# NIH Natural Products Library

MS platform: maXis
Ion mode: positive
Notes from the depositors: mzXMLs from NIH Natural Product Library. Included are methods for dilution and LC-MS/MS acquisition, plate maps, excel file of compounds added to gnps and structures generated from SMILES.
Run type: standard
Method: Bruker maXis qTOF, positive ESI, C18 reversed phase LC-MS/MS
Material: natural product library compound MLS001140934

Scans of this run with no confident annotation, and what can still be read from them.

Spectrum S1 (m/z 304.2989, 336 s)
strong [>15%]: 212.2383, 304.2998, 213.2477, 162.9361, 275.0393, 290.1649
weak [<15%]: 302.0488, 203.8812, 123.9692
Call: Ion formula probably C21H38N+. Class: Benzene and substituted derivatives. (p = 0.88).
Annotated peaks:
304.2998 C21H38N+ (precursor)
212.2383 C14H30N+ (C7H8 lost)

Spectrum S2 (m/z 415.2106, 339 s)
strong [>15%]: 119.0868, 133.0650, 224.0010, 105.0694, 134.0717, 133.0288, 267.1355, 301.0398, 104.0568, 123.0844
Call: Ion formula probably C24H31O6+.

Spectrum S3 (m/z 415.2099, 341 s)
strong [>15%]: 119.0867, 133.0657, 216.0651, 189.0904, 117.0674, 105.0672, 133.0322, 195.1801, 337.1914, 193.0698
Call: Ion formula probably C24H31O6+. (p = 0.87).
Annotated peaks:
193.0698 C7H13O6+
189.0904 C12H13O2+
133.0657 C9H9O+
119.0867 C9H11+
Chance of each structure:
9% Schizandrin, COc1cc2c(c(OC)c1OC)-c1c(cc(OC)c(OC)c1OC)CC(C)(O)C(C)C2 as [M+H-H2O]+
6% CCc1ccc(C2OC3COC(c4ccc(CC)cc4)OC3C(C(O)CO)O2)cc1 as [M+H]+
5% Dimethyldibenzylidene sorbitol, Cc1ccc(C2OC3COC(c4ccc(C)c(C)c4)OC3C(C(O)CO)O2)cc1C as [M+H]+
80% none of these

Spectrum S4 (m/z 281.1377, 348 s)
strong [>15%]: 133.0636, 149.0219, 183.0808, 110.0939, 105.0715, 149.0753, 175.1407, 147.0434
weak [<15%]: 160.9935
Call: Ion formula probably C15H21O5+. (p = 0.52).
Annotated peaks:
183.0808 C13H11O+ (C2H10O4 lost)
149.0219 C8H5O3+ (C7H16O2 lost)
147.0434 C9H7O2+ (C6H14O3 lost)
133.0636 C9H9O+ (C6H12O4 lost)
105.0715 C8H9+ (C7H12O5 lost)

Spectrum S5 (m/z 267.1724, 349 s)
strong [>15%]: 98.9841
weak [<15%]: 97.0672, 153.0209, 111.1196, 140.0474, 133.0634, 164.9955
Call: Ion C12H28O4P+, likely [M+H]+ of C12H27O4P; structure open. (p = 0.74).
Annotated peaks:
98.9841 H4O4P+ (C12H24 lost)
Chance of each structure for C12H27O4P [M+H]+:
18% Tributyl phosphate, CCCCOP(=O)(OCCCC)OCCCC
4% Triisobutyl phosphate, CC(C)COP(=O)(OCC(C)C)OCC(C)C
78% none of these

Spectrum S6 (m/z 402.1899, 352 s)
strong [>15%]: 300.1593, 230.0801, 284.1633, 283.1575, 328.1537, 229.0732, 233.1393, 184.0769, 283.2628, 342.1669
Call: Ranked ion formulas (unconfirmed): C22H28NO6+ 0.39.

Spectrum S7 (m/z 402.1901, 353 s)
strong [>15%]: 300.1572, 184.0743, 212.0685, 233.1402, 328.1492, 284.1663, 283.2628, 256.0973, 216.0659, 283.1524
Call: Ranked ion formulas (unconfirmed): C22H28NO6+ 0.57. Assuming C22H28NO6+: main product ions: 284.1663 C18H22NO2+, 283.1524 C15H23O5+, 256.0973 C15H14NO3+, 233.1402 C11H21O5+, 216.0659 C12H10NO3+.

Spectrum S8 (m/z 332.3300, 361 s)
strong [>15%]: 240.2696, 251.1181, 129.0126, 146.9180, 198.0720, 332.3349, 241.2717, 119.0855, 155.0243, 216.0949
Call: [M]+ of C23H42N; a weak lead is Benzyl-dimethyl-tetradecylammonium, CCCCCCCCCCCCCC[N+](C)(C)Cc1ccccc1 or something close to it. Some main peaks are unassigned, so the spectrum may be mixed.

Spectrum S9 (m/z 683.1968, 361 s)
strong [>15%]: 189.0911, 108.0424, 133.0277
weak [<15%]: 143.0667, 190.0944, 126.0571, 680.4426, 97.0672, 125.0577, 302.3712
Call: Small ions: 126.0571 C6H8NO2+. Ranked ion formulas (unconfirmed): C38H32N2NaO9+ 0.23.

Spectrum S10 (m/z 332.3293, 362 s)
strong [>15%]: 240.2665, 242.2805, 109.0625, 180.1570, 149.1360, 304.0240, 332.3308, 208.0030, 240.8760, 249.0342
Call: [M]+ of C23H42N; a weak lead is Benzyl-dimethyl-tetradecylammonium, CCCCCCCCCCCCCC[N+](C)(C)Cc1ccccc1 or something close to it. Some main peaks are unassigned, so the spectrum may be mixed.

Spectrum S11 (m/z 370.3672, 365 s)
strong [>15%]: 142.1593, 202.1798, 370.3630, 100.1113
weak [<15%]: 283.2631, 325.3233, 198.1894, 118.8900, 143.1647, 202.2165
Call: Ion formula probably C23H48NO2+. (p = 0.84).
Annotated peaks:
283.2631 C18H35O2+ (C5H13N lost)
202.2165 C12H28NO+ (C11H20O lost)
202.1798 C11H24NO2+ (C12H24 lost)
142.1593 C9H20N+
100.1113 C6H14N+

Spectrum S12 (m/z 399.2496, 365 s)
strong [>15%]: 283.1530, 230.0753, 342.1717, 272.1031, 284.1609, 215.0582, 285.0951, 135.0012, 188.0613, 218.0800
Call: Ion formula probably C18H40O7P+. Another ion of the same compound would help confirm this. Some main peaks are unassigned, so the spectrum may be mixed.

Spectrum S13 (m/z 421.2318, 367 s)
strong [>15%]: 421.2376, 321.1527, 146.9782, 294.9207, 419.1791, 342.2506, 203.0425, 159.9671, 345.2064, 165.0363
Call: Composition C18H39NaO7P+; not identified further. A better scan would help confirm this.

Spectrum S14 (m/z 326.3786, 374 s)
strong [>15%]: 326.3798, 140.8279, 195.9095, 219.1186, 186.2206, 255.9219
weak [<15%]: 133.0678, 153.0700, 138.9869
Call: Ion formula probably C22H48N+.

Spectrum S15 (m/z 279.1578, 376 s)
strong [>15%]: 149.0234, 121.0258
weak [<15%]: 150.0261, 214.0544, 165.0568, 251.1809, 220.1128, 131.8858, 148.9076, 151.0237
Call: Ion C16H23O4+, likely [M+H]+ of C16H22O4; structure open. Class: Benzene and substituted derivatives. A better scan would help confirm this. (p = 0.87).
Annotated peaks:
149.0234 C8H5O3+ (C8H18O lost)
Chance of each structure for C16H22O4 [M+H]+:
35% Dibutyl phthalate, CCCCOC(=O)c1ccccc1C(=O)OCCCC
5% Diisobutyl phthalate, CC(C)COC(=O)c1ccccc1C(=O)OCC(C)C
60% none of these

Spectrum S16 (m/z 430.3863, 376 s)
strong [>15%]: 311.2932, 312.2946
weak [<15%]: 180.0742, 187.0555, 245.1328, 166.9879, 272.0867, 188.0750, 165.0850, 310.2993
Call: Ion formula probably C25H52NO4+. A better scan would help confirm this. (p = 0.80).
Annotated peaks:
311.2932 C20H39O2+ (C5H13NO2 lost)

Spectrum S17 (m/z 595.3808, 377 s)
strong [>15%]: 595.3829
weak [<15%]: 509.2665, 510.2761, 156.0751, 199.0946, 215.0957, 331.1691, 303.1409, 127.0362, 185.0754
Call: Ion formula probably C31H56NaO9+.

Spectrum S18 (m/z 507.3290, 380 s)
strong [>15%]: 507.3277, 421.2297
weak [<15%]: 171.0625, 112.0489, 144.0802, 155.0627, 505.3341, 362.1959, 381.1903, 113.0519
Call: Ion formula probably C29H47O7+. A better scan would help confirm this.

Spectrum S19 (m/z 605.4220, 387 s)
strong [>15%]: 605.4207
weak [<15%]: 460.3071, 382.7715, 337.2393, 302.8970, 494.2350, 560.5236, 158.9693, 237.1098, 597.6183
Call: Ion formula probably C30H62NaO10+. Another ion of the same compound would help confirm this.

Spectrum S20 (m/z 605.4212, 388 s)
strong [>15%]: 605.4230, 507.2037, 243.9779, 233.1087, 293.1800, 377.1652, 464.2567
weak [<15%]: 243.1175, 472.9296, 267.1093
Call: Ion formula probably C30H62NaO10+. Another ion of the same compound would help confirm this.

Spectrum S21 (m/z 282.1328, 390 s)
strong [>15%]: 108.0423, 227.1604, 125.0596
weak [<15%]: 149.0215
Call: Ion formula probably C14H20NO5+. (p = 0.51).
Annotated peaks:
125.0596 C7H9O2+ (C7H11NO3 lost)

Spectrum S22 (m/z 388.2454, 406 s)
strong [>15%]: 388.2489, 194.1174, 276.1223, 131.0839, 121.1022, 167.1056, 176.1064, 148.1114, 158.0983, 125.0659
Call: Small ions: 121.1022 C9H13+.

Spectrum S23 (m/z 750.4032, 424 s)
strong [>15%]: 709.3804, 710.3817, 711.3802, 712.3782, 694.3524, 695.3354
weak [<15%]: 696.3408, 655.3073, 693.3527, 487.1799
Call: Ranked ion formulas (unconfirmed): C39H60NO13+ 0.20.

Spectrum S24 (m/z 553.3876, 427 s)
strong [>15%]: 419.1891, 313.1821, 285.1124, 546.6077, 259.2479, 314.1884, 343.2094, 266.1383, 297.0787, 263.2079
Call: Ion formula probably C33H54NaO5+. Another ion of the same compound would help confirm this.

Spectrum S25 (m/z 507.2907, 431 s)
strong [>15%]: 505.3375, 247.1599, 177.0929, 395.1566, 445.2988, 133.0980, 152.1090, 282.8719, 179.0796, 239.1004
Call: Small ions: 152.1090 C9H14NO+.

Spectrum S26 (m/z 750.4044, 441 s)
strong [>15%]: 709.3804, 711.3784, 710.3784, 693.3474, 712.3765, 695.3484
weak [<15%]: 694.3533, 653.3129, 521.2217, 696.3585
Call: Ranked ion formulas (unconfirmed): C39H60NO13+ 0.10.

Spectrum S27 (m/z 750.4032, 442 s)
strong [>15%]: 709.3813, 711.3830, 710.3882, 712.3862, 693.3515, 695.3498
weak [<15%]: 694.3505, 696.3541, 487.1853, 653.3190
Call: Ranked ion formulas (unconfirmed): C39H60NO13+ 0.17; C37H61NNaO13+ 0.10.

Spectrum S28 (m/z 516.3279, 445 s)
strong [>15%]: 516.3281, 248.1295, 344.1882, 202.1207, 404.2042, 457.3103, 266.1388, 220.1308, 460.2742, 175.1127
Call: Unassigned.

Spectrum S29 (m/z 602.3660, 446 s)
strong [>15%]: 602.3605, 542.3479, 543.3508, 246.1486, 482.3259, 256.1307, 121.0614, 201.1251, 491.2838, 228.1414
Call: Precursor loses C2H4O2 to 542.3479. Ranked ion formulas (unconfirmed): C32H53NNaO8+ 0.09.

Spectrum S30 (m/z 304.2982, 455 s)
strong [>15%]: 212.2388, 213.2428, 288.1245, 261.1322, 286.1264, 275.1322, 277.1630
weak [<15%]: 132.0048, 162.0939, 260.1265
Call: Ion formula probably C21H38N+. Some main peaks are unassigned, so the spectrum may be mixed.

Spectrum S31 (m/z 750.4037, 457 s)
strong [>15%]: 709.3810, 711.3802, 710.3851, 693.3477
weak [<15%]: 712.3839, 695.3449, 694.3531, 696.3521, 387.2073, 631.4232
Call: Ranked ion formulas (unconfirmed): C39H60NO13+ 0.12.

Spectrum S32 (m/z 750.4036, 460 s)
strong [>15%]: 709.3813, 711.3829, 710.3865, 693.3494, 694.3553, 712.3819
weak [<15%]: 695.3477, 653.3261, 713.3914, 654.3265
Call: Ranked ion formulas (unconfirmed): C37H61NNaO13+ 0.10.

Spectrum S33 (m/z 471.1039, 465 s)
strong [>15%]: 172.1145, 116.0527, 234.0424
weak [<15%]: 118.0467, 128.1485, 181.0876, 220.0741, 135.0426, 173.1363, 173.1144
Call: Ranked ion formulas (unconfirmed): C19H23N2O10S+ 0.11.

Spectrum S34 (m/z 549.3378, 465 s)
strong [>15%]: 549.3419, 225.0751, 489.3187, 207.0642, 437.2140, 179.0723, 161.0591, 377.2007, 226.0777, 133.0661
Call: Precursor loses C2H4O2 to 489.3187.
